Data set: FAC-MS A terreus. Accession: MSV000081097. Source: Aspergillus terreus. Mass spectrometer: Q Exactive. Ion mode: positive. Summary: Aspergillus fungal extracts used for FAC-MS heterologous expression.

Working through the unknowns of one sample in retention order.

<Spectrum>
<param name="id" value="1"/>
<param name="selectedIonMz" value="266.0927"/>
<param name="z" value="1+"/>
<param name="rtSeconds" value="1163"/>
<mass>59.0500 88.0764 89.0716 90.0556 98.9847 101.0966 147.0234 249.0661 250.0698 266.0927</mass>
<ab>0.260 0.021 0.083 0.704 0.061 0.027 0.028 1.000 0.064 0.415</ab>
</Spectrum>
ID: By mass alone: 90.0556 C3H8NO2+, 89.0716 C3H9N2O+.

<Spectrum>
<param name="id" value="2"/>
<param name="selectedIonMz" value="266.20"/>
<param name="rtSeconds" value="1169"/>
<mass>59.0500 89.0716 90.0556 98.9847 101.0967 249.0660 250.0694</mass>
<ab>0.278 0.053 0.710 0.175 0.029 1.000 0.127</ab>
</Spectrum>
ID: By mass alone: 89.0716 C3H9N2O+.

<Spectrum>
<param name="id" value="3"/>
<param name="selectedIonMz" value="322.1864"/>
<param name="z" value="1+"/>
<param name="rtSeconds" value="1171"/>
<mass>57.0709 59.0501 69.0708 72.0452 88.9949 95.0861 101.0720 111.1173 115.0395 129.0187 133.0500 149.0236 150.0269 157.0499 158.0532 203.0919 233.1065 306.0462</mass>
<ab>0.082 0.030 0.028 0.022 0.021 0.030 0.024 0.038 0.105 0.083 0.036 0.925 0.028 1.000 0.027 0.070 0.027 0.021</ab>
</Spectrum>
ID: By mass alone: 115.0395 C5H7O3+.

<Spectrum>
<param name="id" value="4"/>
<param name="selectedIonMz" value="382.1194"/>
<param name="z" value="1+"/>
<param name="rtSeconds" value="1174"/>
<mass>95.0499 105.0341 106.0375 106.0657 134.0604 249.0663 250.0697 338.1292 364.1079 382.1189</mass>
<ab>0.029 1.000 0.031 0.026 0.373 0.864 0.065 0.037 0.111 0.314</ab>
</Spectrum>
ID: Unassigned.

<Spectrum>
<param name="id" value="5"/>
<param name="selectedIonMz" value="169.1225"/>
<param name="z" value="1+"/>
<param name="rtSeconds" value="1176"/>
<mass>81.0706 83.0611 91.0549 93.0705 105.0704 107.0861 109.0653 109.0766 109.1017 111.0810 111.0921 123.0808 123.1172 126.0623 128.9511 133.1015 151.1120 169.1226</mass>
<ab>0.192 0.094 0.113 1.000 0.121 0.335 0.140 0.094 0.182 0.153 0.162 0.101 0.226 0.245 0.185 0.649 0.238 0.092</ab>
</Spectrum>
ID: By mass alone: 151.1120 C10H15O+, 123.1172 C9H15+, 123.0808 C8H11O+, 111.0921 C6H11N2+, 111.0810 C7H11O+, 109.1017 C8H13+, 109.0766 C6H9N2+, 109.0653 C7H9O+, 107.0861 C8H11+, 93.0705 C7H9+.

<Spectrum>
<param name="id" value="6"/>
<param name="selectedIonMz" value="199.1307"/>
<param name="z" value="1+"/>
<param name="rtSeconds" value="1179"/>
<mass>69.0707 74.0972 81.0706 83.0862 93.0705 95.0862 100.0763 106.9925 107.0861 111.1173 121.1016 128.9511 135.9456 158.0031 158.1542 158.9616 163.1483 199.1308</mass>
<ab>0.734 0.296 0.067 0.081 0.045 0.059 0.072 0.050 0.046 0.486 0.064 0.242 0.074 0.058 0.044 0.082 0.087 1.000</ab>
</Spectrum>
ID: Unknown.

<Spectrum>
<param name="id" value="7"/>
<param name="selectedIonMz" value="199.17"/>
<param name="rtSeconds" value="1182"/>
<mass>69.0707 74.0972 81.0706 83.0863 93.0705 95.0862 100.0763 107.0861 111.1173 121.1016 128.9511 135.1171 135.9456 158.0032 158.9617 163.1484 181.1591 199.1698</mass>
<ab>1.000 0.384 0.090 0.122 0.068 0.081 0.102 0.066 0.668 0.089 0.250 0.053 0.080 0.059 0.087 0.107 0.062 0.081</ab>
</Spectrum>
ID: By mass alone: 111.1173 C8H15+, 95.0862 C7H11+.

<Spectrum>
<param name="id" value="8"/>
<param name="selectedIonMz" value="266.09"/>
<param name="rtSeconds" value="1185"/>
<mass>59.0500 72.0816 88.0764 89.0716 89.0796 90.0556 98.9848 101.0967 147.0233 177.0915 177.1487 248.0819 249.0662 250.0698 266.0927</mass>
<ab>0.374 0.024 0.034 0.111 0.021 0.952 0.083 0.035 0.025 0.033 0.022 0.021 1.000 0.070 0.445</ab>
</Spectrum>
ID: By mass alone: 90.0556 C3H8NO2+, 89.0716 C3H9N2O+.

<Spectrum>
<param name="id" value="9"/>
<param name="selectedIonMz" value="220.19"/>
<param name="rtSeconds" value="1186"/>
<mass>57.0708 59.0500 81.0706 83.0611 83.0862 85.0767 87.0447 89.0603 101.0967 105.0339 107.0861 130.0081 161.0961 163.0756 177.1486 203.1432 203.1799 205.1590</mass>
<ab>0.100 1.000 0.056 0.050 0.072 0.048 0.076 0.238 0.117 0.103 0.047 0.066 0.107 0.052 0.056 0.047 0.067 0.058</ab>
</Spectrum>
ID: By mass alone: 101.0967 C6H13O+, 89.0603 C4H9O2+. Possible markers: 89.0603 (polyethylene glycol unit).

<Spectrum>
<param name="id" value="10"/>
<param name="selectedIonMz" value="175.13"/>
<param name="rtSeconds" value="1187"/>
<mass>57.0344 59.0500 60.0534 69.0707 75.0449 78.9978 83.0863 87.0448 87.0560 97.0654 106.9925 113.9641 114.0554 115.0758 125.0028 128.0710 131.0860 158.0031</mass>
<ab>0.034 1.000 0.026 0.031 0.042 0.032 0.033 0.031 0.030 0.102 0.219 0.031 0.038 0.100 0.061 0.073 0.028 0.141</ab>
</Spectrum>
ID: By mass alone: 115.0758 C6H11O2+.

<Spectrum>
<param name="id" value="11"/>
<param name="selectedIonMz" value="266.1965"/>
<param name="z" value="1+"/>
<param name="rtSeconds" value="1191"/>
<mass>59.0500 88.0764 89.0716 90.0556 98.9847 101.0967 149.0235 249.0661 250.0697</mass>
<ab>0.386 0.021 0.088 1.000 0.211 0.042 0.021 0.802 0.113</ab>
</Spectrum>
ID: By mass alone: 90.0556 C3H8NO2+, 89.0716 C3H9N2O+.

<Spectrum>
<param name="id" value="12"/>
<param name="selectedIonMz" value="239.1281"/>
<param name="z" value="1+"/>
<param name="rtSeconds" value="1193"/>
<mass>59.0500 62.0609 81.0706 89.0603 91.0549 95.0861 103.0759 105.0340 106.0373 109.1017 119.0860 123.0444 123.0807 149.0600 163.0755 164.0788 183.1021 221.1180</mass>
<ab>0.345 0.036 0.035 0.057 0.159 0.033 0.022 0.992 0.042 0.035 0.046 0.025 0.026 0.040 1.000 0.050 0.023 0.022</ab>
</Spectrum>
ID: By mass alone: 91.0549 C7H7+, 89.0603 C4H9O2+. Possible markers: 91.0549 (benzyl or tropylium).

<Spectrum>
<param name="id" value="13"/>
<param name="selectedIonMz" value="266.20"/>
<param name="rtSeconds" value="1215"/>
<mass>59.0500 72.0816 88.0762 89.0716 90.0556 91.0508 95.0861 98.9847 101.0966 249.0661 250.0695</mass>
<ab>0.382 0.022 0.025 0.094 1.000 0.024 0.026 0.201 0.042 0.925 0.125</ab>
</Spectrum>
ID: By mass alone: 89.0716 C3H9N2O+.

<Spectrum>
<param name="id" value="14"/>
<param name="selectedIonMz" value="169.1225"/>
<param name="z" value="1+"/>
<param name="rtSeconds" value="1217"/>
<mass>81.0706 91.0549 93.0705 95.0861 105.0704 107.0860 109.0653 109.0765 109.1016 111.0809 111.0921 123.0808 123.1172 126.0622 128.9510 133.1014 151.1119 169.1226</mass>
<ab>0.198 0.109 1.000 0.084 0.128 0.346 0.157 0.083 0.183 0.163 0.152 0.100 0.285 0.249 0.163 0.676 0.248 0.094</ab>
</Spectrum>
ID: By mass alone: 151.1119 C10H15O+, 123.1172 C9H15+, 123.0808 C8H11O+, 111.0921 C6H11N2+, 111.0809 C7H11O+, 109.1016 C8H13+, 109.0765 C6H9N2+, 109.0653 C7H9O+, 107.0860 C8H11+, 95.0861 C7H11+, 93.0705 C7H9+.

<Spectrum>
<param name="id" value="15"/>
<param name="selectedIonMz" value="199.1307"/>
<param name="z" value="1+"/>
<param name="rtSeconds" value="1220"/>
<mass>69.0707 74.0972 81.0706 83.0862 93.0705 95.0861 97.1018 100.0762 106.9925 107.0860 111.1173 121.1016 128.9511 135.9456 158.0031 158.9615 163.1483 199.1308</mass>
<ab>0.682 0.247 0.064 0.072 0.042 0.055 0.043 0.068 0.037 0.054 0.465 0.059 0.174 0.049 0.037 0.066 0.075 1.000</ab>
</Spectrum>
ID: No annotation.
